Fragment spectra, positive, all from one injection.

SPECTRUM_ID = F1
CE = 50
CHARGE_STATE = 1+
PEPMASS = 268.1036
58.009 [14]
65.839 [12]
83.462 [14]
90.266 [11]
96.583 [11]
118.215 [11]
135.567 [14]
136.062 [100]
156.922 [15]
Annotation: Composition C10H14N5O4+; not identified further. Much of the strong signal is not assigned to this ion. RT 7.3 min.

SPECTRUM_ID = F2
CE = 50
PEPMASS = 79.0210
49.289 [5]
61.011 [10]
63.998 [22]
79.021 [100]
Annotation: [M+H]+ of C2H6OS: Dimethyl sulfoxide, C[S+](C)[O-]. (p = 0.90). RT 7.4 min.
Fragment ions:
  61.011: C2H5S+
  79.021: C2H7OS+ (precursor)
Possible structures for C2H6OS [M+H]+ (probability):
  90% Dimethyl sulfoxide, C[S+](C)[O-]
  10% other

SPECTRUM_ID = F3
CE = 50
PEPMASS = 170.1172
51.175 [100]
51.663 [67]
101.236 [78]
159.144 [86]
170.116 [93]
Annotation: Best ion formula, uncertain: C9H16NO2+. A better scan would help confirm this. Much of the strong signal is not assigned to this ion. RT 7.3 min.

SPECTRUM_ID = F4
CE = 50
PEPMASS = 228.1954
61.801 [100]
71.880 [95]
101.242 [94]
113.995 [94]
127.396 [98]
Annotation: Composition C13H26NO2+; not identified further. A better scan would help confirm this. Much of the strong signal is not assigned to this ion. The spectrum may be mixed. RT 7.4 min.

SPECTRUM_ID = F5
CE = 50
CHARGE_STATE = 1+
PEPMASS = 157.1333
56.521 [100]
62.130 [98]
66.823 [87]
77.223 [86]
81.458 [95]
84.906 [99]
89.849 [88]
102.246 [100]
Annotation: Best ion formula, uncertain: C8H17N2O+. A better scan would help confirm this. Much of the strong signal is not assigned to this ion. RT 7.4 min.

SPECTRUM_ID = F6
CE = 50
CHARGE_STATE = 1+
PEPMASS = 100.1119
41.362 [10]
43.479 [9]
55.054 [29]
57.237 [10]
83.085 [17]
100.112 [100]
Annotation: Composition C6H14N+; not identified further. (p = 1.00). RT 7.3 min.
Fragment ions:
  55.054: C4H7+
  83.085: C6H11+
  100.112: C6H14N+ (precursor)

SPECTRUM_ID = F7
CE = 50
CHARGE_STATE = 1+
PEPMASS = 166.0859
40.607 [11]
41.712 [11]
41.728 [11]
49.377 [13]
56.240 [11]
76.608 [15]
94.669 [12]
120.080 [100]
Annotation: Ion C9H12NO2+, likely [M+H]+ of C9H11NO2; structure open. A better scan would help confirm this. (p = 0.78). RT 7.3 min.
Fragment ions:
  120.080: C8H10N+
Possible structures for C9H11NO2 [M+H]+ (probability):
  13% Phenylalanine, NC(Cc1ccccc1)C(=O)O
  87% other

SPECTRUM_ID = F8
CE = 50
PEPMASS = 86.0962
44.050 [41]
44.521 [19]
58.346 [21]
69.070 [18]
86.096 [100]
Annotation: Composition C5H12N+; not identified further. May be an in-source fragment. (p = 1.00). RT 7.4 min.
Fragment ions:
  44.050: C2H6N+
  69.070: C5H9+
  86.096: C5H12N+ (precursor)

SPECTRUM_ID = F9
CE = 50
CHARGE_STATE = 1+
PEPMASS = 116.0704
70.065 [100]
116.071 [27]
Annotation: Ion C5H10NO2+, likely [M+H]+ of C5H9NO2; structure open. A better scan would help confirm this. (p = 0.71). RT 7.3 min.
Fragment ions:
  70.065: C4H8N+
  116.071: C5H10NO2+ (precursor)
Possible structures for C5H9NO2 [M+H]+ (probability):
  33% Proline, O=C(O)C1CCCN1
  67% other

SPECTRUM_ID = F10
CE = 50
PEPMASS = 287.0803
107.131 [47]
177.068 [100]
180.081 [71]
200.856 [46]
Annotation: Best ion formula, uncertain: C9H21O6P2+. A better scan would help confirm this. Much of the strong signal is not assigned to this ion. RT 7.4 min.

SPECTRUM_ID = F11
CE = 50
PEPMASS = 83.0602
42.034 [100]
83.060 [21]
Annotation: Composition C4H7N2+; not identified further. A better scan would help confirm this. (p = 0.97). RT 7.3 min.
Fragment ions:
  42.034: C2H4N+
  83.060: C4H7N2+ (precursor)

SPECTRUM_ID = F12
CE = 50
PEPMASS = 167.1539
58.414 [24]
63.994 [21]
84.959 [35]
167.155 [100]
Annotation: Composition C10H19N2+; not identified further. This ion alone may not settle the call. RT 7.4 min.

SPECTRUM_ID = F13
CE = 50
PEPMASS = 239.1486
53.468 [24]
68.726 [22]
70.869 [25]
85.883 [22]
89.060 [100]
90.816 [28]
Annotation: Composition C10H23O6+; not identified further. A better scan would help confirm this. Much of the strong signal is not assigned to this ion. RT 7.3 min.

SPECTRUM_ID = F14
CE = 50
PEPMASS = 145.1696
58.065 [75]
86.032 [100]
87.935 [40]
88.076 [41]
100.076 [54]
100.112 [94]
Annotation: Best ion formula, uncertain: C8H21N2+. The spectrum may be mixed. RT 7.4 min.

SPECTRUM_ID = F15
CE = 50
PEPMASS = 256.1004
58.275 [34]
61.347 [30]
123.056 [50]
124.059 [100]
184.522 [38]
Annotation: Composition C11H15N2O5+; not identified further. The selected precursor is its M+1 isotope peak. The spectrum may be mixed. RT 7.3 min.

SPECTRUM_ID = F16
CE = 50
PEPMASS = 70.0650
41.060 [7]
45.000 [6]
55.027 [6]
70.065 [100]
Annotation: Composition C4H8N+; not identified further. May be an in-source fragment. RT 7.4 min.

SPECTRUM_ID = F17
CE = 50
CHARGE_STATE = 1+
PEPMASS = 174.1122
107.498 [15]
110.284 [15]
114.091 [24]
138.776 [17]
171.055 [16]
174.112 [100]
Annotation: Composition C8H16NO3+; not identified further. A better scan would help confirm this. RT 7.3 min.

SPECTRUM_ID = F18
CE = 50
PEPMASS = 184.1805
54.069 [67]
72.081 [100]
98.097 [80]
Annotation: Ion C10H22N3+, likely [M+H]+ of C10H21N3; structure open. (p = 0.84) The spectrum may be mixed. RT 7.4 min.
Fragment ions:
  72.081: C4H10N+
  98.097: C6H12N+

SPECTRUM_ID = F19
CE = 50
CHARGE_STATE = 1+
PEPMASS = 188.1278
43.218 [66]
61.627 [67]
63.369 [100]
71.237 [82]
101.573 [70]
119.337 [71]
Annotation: Composition C9H18NO3+; not identified further. A better scan would help confirm this. Much of the strong signal is not assigned to this ion. RT 7.4 min.

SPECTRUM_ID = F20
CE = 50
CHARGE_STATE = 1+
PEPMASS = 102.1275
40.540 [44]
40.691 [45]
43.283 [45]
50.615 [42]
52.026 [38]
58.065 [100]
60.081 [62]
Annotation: Composition C6H16N+; not identified further. Much of the strong signal is not assigned to this ion. RT 7.4 min.

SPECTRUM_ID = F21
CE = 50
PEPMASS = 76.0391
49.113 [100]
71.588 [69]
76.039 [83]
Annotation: Best ion formula, uncertain: C2H6NO2+. A better scan would help confirm this. Much of the strong signal is not assigned to this ion. RT 7.3 min.

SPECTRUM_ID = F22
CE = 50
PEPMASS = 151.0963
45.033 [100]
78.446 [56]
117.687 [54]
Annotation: Composition C6H15O4+; not identified further. A better scan would help confirm this. Much of the strong signal is not assigned to this ion. RT 7.4 min.

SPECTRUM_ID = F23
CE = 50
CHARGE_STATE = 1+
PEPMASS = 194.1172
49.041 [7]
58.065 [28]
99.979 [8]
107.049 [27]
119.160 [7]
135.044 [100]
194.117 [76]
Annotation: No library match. Formula: undetermined. Neutral losses: C3H9N to 135.044. Small ions: 107.049 C7H7O+, 58.065 C3H8N+. RT 7.3 min.

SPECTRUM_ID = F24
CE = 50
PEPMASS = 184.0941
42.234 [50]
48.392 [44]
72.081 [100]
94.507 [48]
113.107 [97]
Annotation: Best ion formula, uncertain: C7H15NNaO3+. A better scan would help confirm this. Much of the strong signal is not assigned to this ion. The spectrum may be mixed. RT 7.4 min.

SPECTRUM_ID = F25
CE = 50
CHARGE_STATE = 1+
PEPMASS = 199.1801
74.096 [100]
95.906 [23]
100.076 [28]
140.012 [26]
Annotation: Ion C11H23N2O+, likely [M+H]+ of C11H22N2O; structure open. (p = 0.81). RT 7.4 min.
Fragment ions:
  74.096: C4H12N+
  100.076: C5H10NO+
Possible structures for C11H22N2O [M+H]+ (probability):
  37% 3-cyclohexyl-1,1-diethylurea, CCN(CC)C(=O)NC1CCCCC1
  63% other

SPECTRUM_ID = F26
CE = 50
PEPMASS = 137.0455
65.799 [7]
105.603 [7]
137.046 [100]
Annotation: Composition C5H5N4O+; not identified further. A better scan would help confirm this. RT 7.3 min.

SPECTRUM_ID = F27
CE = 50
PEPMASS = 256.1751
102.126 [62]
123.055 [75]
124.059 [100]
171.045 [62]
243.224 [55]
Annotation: Best ion formula, uncertain: C10H26NO6+. This ion alone may not settle the call. Much of the strong signal is not assigned to this ion. The spectrum may be mixed. RT 7.3 min.

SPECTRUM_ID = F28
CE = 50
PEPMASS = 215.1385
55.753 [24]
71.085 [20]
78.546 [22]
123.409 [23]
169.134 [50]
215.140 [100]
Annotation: Ion C10H19N2O3+, likely [M+H]+ of C10H18N2O3; structure open. A better scan would help confirm this. (p = 0.71). RT 7.4 min.
Fragment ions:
  71.085: C5H11+
  169.134: C9H17N2O+
  215.140: C10H19N2O3+ (precursor)

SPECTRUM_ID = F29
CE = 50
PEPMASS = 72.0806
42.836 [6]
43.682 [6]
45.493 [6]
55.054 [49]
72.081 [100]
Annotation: Composition C4H10N+; not identified further. A better scan would help confirm this. (p = 0.98). RT 7.4 min.
Fragment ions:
  55.054: C4H7+
  72.081: C4H10N+ (precursor)

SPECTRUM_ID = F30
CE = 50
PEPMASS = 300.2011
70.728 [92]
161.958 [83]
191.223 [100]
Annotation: Best ion formula, uncertain: C12H30NO7+. This ion alone may not settle the call. Much of the strong signal is not assigned to this ion. RT 7.3 min.

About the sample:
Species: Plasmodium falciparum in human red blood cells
Acquired on: Thermo Orbitrap Exploris 240
This injection: material: red blood cells; health: infected; time: 12 h; treatment: vehicle (DMSO); strain: PfD7-GFP; chromatography: HILIC; Atlantis Premier BEH Z-HILIC (100 x 2.1mm, 1.7um)
Dataset: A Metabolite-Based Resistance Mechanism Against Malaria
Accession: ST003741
